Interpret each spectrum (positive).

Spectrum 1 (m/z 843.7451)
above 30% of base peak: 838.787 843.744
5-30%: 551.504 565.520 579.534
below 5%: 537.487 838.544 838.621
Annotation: Tentative composition C52H100NaO6+. This ion alone may not settle the call. It comes off at 10.7 min.

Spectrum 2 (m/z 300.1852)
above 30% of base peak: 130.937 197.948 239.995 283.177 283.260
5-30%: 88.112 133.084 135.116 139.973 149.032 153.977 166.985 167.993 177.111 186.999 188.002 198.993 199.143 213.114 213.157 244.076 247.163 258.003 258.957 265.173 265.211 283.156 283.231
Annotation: Low-mass fragments fit 88.112 C5H14N+. No formula scored well. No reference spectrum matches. It comes off at 11.5 min.

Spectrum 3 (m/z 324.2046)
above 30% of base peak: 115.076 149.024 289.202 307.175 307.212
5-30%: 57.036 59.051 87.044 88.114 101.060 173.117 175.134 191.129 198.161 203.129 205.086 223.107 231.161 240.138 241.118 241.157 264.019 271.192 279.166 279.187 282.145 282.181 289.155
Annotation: Low-mass fragments fit 115.076 C6H11O2+, 101.060 C5H9O2+, 87.044 C4H7O2+. No formula scored well. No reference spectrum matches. It comes off at 12.0 min.

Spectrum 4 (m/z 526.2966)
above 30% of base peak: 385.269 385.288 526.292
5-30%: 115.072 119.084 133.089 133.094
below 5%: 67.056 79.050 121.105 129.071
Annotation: Tentative composition C27H45NO7P+. It comes off at 10.5 min.

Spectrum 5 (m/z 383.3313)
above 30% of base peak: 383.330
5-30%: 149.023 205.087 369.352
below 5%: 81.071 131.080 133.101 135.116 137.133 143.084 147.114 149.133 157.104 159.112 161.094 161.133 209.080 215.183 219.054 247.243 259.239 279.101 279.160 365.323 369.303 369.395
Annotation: Low-mass fragments fit 161.133 C12H17+, 149.133 C11H17+, 137.133 C10H17+, 133.101 C10H13+, 81.071 C6H9+. No formula scored well. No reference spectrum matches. It comes off at 12.9 min.

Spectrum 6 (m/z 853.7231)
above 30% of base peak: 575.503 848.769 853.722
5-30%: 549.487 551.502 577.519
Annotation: Tentative composition C53H98NaO6+. It comes off at 10.4 min.

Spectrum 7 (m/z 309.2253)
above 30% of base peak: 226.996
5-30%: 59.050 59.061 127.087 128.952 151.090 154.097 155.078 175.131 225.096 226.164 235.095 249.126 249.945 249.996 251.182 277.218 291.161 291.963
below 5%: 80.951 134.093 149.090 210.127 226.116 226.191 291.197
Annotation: Low-mass fragments fit 59.061 C2H7N2+, 59.050 C3H7O+. No formula scored well. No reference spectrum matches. It comes off at 12.2 min.

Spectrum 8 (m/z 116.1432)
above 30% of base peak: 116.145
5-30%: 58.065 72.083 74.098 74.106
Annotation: Composition C7H18N+; not identified further. This scan alone may not settle the call. It comes off at 16.6 min.

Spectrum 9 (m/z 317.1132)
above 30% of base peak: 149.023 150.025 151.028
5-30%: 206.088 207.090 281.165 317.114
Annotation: Composition C16H22KO4+; not identified further. Much of the strong signal is not assigned to this ion. It comes off at 11.4 min.

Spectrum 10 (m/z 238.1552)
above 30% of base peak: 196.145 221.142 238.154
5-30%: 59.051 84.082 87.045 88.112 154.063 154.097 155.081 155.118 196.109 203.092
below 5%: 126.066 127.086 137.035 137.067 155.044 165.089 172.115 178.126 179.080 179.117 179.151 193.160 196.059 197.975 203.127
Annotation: Losses from the precursor: C2H2O to 196.145, C3H6 to 196.109. Low-mass fragments fit 154.097 C7H12N3O+, 88.112 C5H14N+, 84.082 C5H10N+. Often a marker: 84.082 (lysine or pipecolate immonium); isomers are possible. No formula scored well. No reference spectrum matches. It comes off at 12.2 min.

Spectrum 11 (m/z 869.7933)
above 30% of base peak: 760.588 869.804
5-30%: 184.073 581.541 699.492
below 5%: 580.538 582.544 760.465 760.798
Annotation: Composition C55H106NaO5+; not identified further. This ion alone may not settle the call. It comes off at 11.2 min.

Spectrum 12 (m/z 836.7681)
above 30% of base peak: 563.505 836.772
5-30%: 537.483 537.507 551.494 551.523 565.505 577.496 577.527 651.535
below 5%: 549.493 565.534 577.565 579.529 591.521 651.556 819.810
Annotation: Tentative composition C52H102NO6+. It comes off at 10.4 min.

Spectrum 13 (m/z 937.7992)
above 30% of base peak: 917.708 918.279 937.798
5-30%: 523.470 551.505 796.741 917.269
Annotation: Composition C59H105N2O6+; not identified further. This ion alone may not settle the call. Much of the strong signal is not assigned to this ion. It comes off at 10.3 min.

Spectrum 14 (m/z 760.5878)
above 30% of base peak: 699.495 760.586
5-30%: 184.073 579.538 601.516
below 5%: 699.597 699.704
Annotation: Tentative composition C42H83NO8P+. It comes off at 11.1 min.

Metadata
Source: Mus musculus
Time: 1 year old
Material: retinal tissue
Genotype: Abca1/Abcg1 double knockout, cone specific
Title: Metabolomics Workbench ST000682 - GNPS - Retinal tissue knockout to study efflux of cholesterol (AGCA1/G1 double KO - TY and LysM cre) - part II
